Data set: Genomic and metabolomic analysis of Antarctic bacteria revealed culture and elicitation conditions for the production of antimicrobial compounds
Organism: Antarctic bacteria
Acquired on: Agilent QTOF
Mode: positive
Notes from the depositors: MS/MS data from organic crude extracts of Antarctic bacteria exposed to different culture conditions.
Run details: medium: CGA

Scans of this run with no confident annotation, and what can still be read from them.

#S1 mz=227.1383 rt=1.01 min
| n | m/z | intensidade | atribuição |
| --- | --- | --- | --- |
| 1 | 57.0184 | 110 |  |
| 2 | 58.0643 | 211 | C3H8N+ |
| 3 | 59.0700 | 132 |  |
| 4 | 67.0397 | 147 |  |
| 5 | 68.0499 | 1000 | C4H6N+ |
| 6 | 69.0524 | 162 |  |
| 7 | 70.0277 | 83 | C3H4NO+ |
| 8 | 80.0502 | 75 | C5H6N+ |
| 9 | 86.0597 | 419 | C4H8NO+ |
| 10 | 98.0480 | 98 |  |
Assignment: [M+H]+ of C11H18N2O3; a weak lead is cyclo(L-Leu-L-4-Hyp), CC(C)CC1NC(=O)C2CC(O)CN2C1=O or something close to it. Confidence 0.60.
Candidates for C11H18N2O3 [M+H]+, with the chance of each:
- cyclo(L-Leu-L-4-Hyp), CC(C)CC1NC(=O)C2CC(O)CN2C1=O 22%
- CC(C)CC1NC(=O)C2C(O)CCN2C1=O 6%
- CCC(C)C1NC(=O)C2CC(O)CN2C1=O 4%
- CCC(C)C1NC(=O)C2C(O)CCN2C1=O 4%
- not listed 64%

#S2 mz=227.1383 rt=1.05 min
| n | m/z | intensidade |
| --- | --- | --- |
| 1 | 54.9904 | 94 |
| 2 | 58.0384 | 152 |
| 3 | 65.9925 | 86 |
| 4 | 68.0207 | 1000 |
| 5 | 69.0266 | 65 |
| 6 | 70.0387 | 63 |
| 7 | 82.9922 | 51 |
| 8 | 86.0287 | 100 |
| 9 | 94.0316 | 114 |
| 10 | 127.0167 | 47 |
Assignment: Best ion formula, uncertain: C11H19N2O3+. A better scan would help confirm this. Some main peaks are unassigned, so the spectrum may be mixed.

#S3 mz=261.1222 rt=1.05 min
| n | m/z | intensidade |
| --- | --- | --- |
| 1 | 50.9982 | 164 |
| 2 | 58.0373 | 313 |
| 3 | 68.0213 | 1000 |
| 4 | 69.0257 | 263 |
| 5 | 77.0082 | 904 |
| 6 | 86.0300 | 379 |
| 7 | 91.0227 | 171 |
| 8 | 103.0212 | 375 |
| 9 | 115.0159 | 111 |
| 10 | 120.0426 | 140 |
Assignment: Composition C14H17N2O3+; not identified further. Some main peaks are unassigned, so the spectrum may be mixed.

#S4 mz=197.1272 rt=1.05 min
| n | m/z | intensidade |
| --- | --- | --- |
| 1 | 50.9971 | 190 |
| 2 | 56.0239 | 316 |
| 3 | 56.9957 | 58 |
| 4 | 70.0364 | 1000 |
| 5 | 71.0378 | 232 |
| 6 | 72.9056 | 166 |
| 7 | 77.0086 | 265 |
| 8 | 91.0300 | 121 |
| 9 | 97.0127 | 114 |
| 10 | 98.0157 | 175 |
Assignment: Best ion formula, uncertain: C10H17N2O2+. A better scan would help confirm this. Some main peaks are unassigned, so the spectrum may be mixed.

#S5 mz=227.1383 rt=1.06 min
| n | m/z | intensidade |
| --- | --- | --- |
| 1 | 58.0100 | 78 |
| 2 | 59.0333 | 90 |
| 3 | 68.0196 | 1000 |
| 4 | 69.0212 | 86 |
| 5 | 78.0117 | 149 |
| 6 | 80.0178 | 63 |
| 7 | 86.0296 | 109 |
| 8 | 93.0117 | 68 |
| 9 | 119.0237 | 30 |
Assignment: Best ion formula, uncertain: C11H19N2O3+. A better scan would help confirm this. Some main peaks are unassigned, so the spectrum may be mixed.

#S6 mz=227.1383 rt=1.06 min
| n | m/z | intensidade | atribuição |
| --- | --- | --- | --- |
| 1 | 55.0196 | 87 |  |
| 2 | 56.0213 | 140 |  |
| 3 | 58.0636 | 78 | C3H8N+ |
| 4 | 68.0494 | 1000 | C4H6N+ |
| 5 | 70.0659 | 375 | C4H8N+ |
| 6 | 71.0703 | 326 |  |
| 7 | 72.0448 | 138 | C3H6NO+ |
| 8 | 84.0428 | 105 | C4H6NO+ |
| 9 | 86.0573 | 162 |  |
| 10 | 137.9878 | 274 |  |
Assignment: C11H19N2O3+; most likely C11H18N2O3 as [M+H]+. No structure assigned. Confidence 0.88.

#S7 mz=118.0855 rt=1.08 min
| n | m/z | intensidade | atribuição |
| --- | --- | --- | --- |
| 1 | 50.0152 | 622 |  |
| 2 | 51.0223 | 1000 | C4H3+ (CH9NO2 lost) |
| 3 | 53.0145 | 150 |  |
| 4 | 55.9323 | 180 |  |
| 5 | 56.0479 | 273 | C3H6N+ (C2H6O2 lost) |
| 6 | 58.0660 | 845 | C3H8N+ (C2H4O2 lost) |
| 7 | 59.0669 | 130 |  |
| 8 | 66.0475 | 140 |  |
| 9 | 67.0301 | 76 |  |
| 10 | 74.0113 | 46 |  |
Assignment: Best ion formula, uncertain: C5H12NO2+. Confidence 0.67.

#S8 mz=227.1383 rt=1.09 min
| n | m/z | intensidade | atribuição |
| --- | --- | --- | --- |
| 1 | 55.0151 | 104 |  |
| 2 | 58.0643 | 196 | C3H8N+ |
| 3 | 67.9330 | 83 |  |
| 4 | 68.0487 | 1000 | C4H6N+ |
| 5 | 70.0658 | 176 | C4H8N+ |
| 6 | 72.0412 | 78 |  |
| 7 | 84.9327 | 99 |  |
| 8 | 103.0502 | 94 | C3H7N2O2+ |
| 9 | 120.0563 | 91 |  |
| 10 | 128.0653 | 76 |  |
Assignment: [M+H]+ of C11H18N2O3; a weak lead is cyclo(L-Leu-L-4-Hyp), CC(C)CC1NC(=O)C2CC(O)CN2C1=O or something close to it. Likely class: Carboxylic acids and derivatives. A better scan would help confirm this. Confidence 0.58.
Candidates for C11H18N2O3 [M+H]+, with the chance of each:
- cyclo(L-Leu-L-4-Hyp), CC(C)CC1NC(=O)C2CC(O)CN2C1=O 21%
- CC(C)CC1NC(=O)C2C(O)CCN2C1=O 5%
- CCC(C)C1NC(=O)C2CC(O)CN2C1=O 4%
- CCC(C)C1NC(=O)C2C(O)CCN2C1=O 4%
- not listed 66%

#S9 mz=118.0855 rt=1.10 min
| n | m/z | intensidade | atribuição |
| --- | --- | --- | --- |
| 1 | 50.0147 | 783 |  |
| 2 | 51.0222 | 1000 | C4H3+ (CH9NO2 lost) |
| 3 | 57.0481 | 66 |  |
| 4 | 57.0568 | 46 |  |
| 5 | 58.0648 | 370 | C3H8N+ (C2H4O2 lost) |
| 6 | 62.0146 | 271 |  |
| 7 | 63.0230 | 68 |  |
| 8 | 74.0158 | 73 |  |
| 9 | 77.0396 | 135 |  |
Assignment: Best ion formula, uncertain: C5H12NO2+. Confidence 0.67.

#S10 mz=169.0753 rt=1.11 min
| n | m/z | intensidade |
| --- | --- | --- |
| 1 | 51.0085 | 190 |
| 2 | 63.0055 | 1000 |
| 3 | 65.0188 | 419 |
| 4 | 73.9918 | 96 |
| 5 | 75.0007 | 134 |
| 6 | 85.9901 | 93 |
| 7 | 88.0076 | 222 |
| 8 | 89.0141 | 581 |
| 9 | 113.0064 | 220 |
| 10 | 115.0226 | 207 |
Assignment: Composition C11H9N2+; not identified further. A better scan would help confirm this. Some main peaks are unassigned, so the spectrum may be mixed.

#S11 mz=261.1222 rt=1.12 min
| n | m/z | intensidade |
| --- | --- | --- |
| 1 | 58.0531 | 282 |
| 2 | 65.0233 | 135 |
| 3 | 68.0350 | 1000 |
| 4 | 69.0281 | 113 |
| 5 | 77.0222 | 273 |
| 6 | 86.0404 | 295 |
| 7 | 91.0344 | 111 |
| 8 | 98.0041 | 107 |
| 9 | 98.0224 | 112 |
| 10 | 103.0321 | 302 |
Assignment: Composition C14H17N2O3+; not identified further. A better scan would help confirm this.

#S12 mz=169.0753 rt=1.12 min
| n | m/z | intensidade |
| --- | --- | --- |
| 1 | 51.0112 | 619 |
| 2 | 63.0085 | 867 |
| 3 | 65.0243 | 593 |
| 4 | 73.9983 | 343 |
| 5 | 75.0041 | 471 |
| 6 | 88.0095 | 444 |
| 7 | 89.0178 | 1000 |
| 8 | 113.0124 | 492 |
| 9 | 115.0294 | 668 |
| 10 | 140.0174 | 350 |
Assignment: Composition C11H9N2+; not identified further. A better scan would help confirm this. Some main peaks are unassigned, so the spectrum may be mixed.

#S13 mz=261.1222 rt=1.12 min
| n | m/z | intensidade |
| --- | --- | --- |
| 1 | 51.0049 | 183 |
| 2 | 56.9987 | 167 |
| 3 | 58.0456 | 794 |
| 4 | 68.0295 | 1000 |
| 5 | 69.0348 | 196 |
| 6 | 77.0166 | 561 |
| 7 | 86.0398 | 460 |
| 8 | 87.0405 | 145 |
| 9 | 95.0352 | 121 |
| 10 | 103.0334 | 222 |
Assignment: Composition C14H17N2O3+; not identified further. A better scan would help confirm this. Some main peaks are unassigned, so the spectrum may be mixed.

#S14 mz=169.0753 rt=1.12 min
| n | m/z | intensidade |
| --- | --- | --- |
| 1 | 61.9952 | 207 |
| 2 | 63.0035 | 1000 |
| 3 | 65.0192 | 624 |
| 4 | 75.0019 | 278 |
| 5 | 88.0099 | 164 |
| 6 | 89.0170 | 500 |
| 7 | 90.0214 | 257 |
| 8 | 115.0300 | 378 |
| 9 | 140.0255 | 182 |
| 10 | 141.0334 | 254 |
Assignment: Composition C11H9N2+; not identified further. A better scan would help confirm this. Some main peaks are unassigned, so the spectrum may be mixed.

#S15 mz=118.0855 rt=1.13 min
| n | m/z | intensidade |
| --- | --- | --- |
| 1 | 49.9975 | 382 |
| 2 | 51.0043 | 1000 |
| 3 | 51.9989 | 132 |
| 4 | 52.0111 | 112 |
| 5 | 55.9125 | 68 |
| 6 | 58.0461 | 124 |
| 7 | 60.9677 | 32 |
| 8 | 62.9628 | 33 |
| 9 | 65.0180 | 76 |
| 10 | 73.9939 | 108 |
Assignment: Best ion formula, uncertain: C5H12NO2+. Some main peaks are unassigned, so the spectrum may be mixed.

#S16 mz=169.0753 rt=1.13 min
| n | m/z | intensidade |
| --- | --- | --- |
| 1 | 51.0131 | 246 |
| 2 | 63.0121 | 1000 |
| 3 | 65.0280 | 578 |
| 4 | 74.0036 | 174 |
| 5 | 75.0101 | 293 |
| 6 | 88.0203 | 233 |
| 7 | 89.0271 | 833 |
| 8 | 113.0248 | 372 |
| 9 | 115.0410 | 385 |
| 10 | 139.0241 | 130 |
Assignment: Composition C11H9N2+; not identified further. A better scan would help confirm this. Some main peaks are unassigned, so the spectrum may be mixed.

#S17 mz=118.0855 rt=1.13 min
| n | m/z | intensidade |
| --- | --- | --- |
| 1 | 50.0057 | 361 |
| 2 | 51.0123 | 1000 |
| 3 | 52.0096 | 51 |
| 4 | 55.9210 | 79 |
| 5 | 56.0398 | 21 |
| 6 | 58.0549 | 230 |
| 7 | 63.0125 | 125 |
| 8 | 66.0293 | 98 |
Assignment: Composition C5H12NO2+; not identified further. A better scan would help confirm this. Some main peaks are unassigned, so the spectrum may be mixed.

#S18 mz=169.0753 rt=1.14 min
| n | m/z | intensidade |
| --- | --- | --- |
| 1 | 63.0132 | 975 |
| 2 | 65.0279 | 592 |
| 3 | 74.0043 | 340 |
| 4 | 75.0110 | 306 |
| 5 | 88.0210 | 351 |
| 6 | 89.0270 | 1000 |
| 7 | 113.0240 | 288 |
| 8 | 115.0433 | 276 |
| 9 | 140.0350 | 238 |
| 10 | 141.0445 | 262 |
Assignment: Composition C11H9N2+; not identified further. A better scan would help confirm this. Some main peaks are unassigned, so the spectrum may be mixed.

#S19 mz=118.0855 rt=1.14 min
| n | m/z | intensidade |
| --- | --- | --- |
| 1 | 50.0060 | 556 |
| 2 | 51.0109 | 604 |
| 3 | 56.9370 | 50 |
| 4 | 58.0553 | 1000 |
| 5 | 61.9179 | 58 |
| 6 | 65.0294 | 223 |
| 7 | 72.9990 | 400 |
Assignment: Composition C5H12NO2+; not identified further. Some main peaks are unassigned, so the spectrum may be mixed.

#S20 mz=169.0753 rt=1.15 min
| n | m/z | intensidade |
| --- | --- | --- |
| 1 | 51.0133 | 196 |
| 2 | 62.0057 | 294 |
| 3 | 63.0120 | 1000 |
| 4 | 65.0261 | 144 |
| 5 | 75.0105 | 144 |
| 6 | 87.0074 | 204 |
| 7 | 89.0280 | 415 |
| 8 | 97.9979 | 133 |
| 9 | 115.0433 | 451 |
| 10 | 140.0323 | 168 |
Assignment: Composition C11H9N2+; not identified further. A better scan would help confirm this. Some main peaks are unassigned, so the spectrum may be mixed.

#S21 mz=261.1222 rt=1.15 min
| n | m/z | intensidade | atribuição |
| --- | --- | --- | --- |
| 1 | 53.0128 | 172 | C2HN2+ |
| 2 | 58.0535 | 858 |  |
| 3 | 68.0002 | 239 |  |
| 4 | 68.0375 | 758 |  |
| 5 | 77.0268 | 1000 |  |
| 6 | 78.0284 | 394 |  |
| 7 | 79.0428 | 203 |  |
| 8 | 86.0492 | 310 |  |
| 9 | 91.0433 | 590 |  |
| 10 | 103.0420 | 320 |  |
Assignment: Composition C14H17N2O3+; not identified further. A better scan would help confirm this. Confidence 0.98.

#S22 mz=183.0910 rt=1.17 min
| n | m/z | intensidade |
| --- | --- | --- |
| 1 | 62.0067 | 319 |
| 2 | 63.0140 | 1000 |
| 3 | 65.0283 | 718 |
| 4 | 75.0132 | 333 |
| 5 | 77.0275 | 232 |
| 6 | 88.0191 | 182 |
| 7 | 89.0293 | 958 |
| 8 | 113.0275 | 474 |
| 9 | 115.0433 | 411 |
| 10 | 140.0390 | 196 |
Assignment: Composition C12H11N2+; not identified further. A better scan would help confirm this. Some main peaks are unassigned, so the spectrum may be mixed.

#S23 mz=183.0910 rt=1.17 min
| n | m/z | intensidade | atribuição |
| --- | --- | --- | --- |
| 1 | 51.0226 | 211 | C4H3+ |
| 2 | 63.0220 | 805 | C5H3+ |
| 3 | 65.0390 | 412 | C5H5+ |
| 4 | 77.0391 | 174 | C6H5+ |
| 5 | 88.0307 | 183 |  |
| 6 | 89.0385 | 1000 | C7H5+ (C5H6N2 lost) |
| 7 | 90.0421 | 195 |  |
| 8 | 113.0398 | 206 | C9H5+ (C3H6N2 lost) |
| 9 | 115.0539 | 430 | C9H7+ (C3H4N2 lost) |
| 10 | 140.0507 | 186 |  |
Assignment: Tentatively Harman, Cc1nccc2c1[nH]c1ccccc12 (C12H10N2, [M+H]+). Confidence 0.53.
Candidates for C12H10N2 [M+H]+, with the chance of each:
- Harman, Cc1nccc2c1[nH]c1ccccc12 53%
- Marinoquinoline A, Cc1nc2ccccc2c2cc[nH]c12 3%
- not listed 44%

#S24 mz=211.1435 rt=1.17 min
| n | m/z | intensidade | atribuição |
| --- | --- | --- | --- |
| 1 | 53.0403 | 135 |  |
| 2 | 56.0484 | 115 | C3H6N+ |
| 3 | 57.0563 | 119 |  |
| 4 | 58.0271 | 164 | C2H4NO+ |
| 5 | 69.0505 | 80 |  |
| 6 | 70.0650 | 1000 | C4H8N+ |
| 7 | 84.0832 | 82 |  |
| 8 | 97.0458 | 82 |  |
| 9 | 98.0767 | 75 |  |
| 10 | 115.0556 | 85 |  |
Assignment: C11H19N2O2+; most likely C11H18N2O2 as [M+H]+. No structure assigned. Confidence 0.89.
Candidates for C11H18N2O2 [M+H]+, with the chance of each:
- Cyclo(proline-leucine), CC(C)CC1NC(=O)C2CCCN2C1=O 17%
- not listed 83%

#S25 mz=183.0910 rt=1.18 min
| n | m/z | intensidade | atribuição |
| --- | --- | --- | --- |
| 1 | 50.0174 | 231 |  |
| 2 | 51.0226 | 307 | C4H3+ |
| 3 | 63.0228 | 1000 | C5H3+ |
| 4 | 65.0391 | 474 | C5H5+ |
| 5 | 77.0384 | 285 | C6H5+ |
| 6 | 88.0293 | 172 |  |
| 7 | 89.0398 | 783 | C7H5+ (C5H6N2 lost) |
| 8 | 114.0488 | 481 |  |
| 9 | 115.0537 | 486 | C9H7+ (C3H4N2 lost) |
| 10 | 140.0492 | 293 | C10H6N+ (C2H5N lost) |
Assignment: Tentatively Harman, Cc1nccc2c1[nH]c1ccccc12 (C12H10N2, [M+H]+). Confidence 0.53.
Candidates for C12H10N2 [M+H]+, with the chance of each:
- Harman, Cc1nccc2c1[nH]c1ccccc12 53%
- Marinoquinoline A, Cc1nc2ccccc2c2cc[nH]c12 3%
- not listed 44%

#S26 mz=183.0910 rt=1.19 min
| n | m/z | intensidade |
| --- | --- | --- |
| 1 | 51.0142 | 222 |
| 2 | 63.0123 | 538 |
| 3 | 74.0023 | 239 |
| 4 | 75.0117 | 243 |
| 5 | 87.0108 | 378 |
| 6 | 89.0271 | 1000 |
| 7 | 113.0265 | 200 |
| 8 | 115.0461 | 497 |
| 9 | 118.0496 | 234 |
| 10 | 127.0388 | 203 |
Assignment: Best ion formula, uncertain: C12H11N2+. A better scan would help confirm this. Some main peaks are unassigned, so the spectrum may be mixed.

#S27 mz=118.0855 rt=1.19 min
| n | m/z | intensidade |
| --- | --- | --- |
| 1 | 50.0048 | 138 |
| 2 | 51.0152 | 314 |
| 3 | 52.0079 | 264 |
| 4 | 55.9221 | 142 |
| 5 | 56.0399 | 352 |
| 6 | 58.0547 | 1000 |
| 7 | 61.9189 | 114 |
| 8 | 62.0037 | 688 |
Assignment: Composition C5H12NO2+; not identified further. A better scan would help confirm this. Some main peaks are unassigned, so the spectrum may be mixed.

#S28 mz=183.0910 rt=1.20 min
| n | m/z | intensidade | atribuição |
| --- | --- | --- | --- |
| 1 | 63.0220 | 993 | C5H3+ |
| 2 | 65.0373 | 877 | C5H5+ |
| 3 | 75.0231 | 556 |  |
| 4 | 89.0372 | 1000 | C7H5+ (C5H6N2 lost) |
| 5 | 113.0381 | 429 | C9H5+ (C3H6N2 lost) |
| 6 | 115.0509 | 594 |  |
| 7 | 116.0512 | 369 |  |
| 8 | 127.0559 | 356 |  |
| 9 | 140.0465 | 516 |  |
| 10 | 153.0549 | 361 |  |
Assignment: Tentatively Harman, Cc1nccc2c1[nH]c1ccccc12 (C12H10N2, [M+H]+). Confidence 0.51.
Candidates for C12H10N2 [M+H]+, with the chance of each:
- Harman, Cc1nccc2c1[nH]c1ccccc12 51%
- Marinoquinoline A, Cc1nc2ccccc2c2cc[nH]c12 3%
- not listed 46%

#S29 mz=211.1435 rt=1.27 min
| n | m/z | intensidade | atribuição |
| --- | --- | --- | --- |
| 1 | 50.0151 | 102 |  |
| 2 | 54.0325 | 102 | C3H4N+ |
| 3 | 56.0562 | 92 |  |
| 4 | 67.0414 | 51 |  |
| 5 | 68.0487 | 114 | C4H6N+ |
| 6 | 69.0438 | 51 | C3H5N2+ |
| 7 | 70.0645 | 1000 | C4H8N+ |
| 8 | 71.0676 | 75 |  |
| 9 | 81.0435 | 137 | C4H5N2+ |
| 10 | 97.0387 | 48 | C4H5N2O+ |
Assignment: Likely Cyclo(proline-leucine), CC(C)CC1NC(=O)C2CCCN2C1=O or a close isomer (C11H18N2O2, [M+H]+). Confidence 0.78.
Candidates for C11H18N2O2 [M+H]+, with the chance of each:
- Cyclo(proline-leucine), CC(C)CC1NC(=O)C2CCCN2C1=O 78%
- not listed 22%

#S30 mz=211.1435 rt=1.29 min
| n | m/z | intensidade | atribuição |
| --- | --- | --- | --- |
| 1 | 55.0164 | 141 | C3H3O+ |
| 2 | 62.9302 | 38 |  |
| 3 | 68.0519 | 125 |  |
| 4 | 70.0652 | 1000 | C4H8N+ |
| 5 | 71.0694 | 124 |  |
| 6 | 82.0479 | 83 |  |
| 7 | 102.0402 | 69 |  |
Assignment: C11H19N2O2+; most likely C11H18N2O2 as [M+H]+. No structure assigned. A better scan would help confirm this. Confidence 0.93.
Candidates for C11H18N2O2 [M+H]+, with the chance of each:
- Cyclo(proline-leucine), CC(C)CC1NC(=O)C2CCCN2C1=O 35%
- not listed 65%

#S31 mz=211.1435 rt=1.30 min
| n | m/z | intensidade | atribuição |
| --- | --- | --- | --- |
| 1 | 51.0217 | 91 | C4H3+ |
| 2 | 52.0176 | 196 | C3H2N+ |
| 3 | 54.0313 | 208 |  |
| 4 | 63.0220 | 235 | C5H3+ |
| 5 | 70.0640 | 1000 | C4H8N+ |
| 6 | 71.0697 | 194 |  |
| 7 | 86.0731 | 167 |  |
| 8 | 108.0803 | 156 | C7H10N+ |
| 9 | 168.0726 | 75 |  |
| 10 | 169.0709 | 93 |  |
Assignment: C11H19N2O2+; most likely C11H18N2O2 as [M+H]+. No structure assigned. Confidence 0.90.
Candidates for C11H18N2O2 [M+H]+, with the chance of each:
- Cyclo(proline-leucine), CC(C)CC1NC(=O)C2CCCN2C1=O 24%
- not listed 76%

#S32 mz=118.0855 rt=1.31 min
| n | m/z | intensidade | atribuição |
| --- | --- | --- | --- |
| 1 | 50.0154 | 712 |  |
| 2 | 51.0230 | 1000 | C4H3+ (CH9NO2 lost) |
| 3 | 52.0273 | 110 |  |
| 4 | 53.0005 | 73 | C3HO+ (C2H11NO lost) |
| 5 | 58.0655 | 166 | C3H8N+ (C2H4O2 lost) |
| 6 | 62.0148 | 107 |  |
| 7 | 65.0379 | 79 | C5H5+ (2 H2O + NH3 lost) |
| 8 | 74.0163 | 87 |  |
| 9 | 75.0237 | 95 |  |
| 10 | 77.0379 | 108 |  |
Assignment: Best ion formula, uncertain: C5H12NO2+. Confidence 0.67.

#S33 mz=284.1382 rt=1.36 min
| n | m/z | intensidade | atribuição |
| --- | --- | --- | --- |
| 1 | 55.0528 | 52 | C4H7+ |
| 2 | 70.0655 | 133 | C4H8N+ |
| 3 | 77.0383 | 1000 | C6H5+ |
| 4 | 102.0453 | 80 |  |
| 5 | 103.0537 | 644 | C8H7+ |
| 6 | 115.0531 | 64 | C9H7+ |
| 7 | 117.0578 | 73 |  |
| 8 | 128.0468 | 52 |  |
| 9 | 130.0627 | 499 |  |
| 10 | 131.0688 | 233 |  |
Assignment: Likely cyclo(L-Trp-L-Pro), O=C1NC(Cc2c[nH]c3ccccc23)C(=O)N2CCCC12 or a close isomer (C16H17N3O2, [M+H]+). Confidence 0.81.
Candidates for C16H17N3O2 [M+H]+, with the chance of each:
- cyclo(L-Trp-L-Pro), O=C1NC(Cc2c[nH]c3ccccc23)C(=O)N2CCCC12 81%
- not listed 19%

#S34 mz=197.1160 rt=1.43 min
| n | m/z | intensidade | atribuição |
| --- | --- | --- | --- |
| 1 | 51.0232 | 246 | C4H3+ |
| 2 | 52.0301 | 129 |  |
| 3 | 53.0366 | 221 |  |
| 4 | 65.0379 | 616 | C5H5+ |
| 5 | 77.0386 | 1000 | C6H5+ |
| 6 | 91.0543 | 685 | C7H7+ |
| 7 | 102.0504 | 284 |  |
| 8 | 103.0550 | 234 | C8H7+ (C3H10O3 lost) |
| 9 | 115.0528 | 236 | C9H7+ (C2H10O3 lost) |
| 10 | 141.0501 | 163 |  |
Assignment: C11H17O3+; most likely C11H16O3 as [M+H]+. No structure assigned. Confidence 0.82.
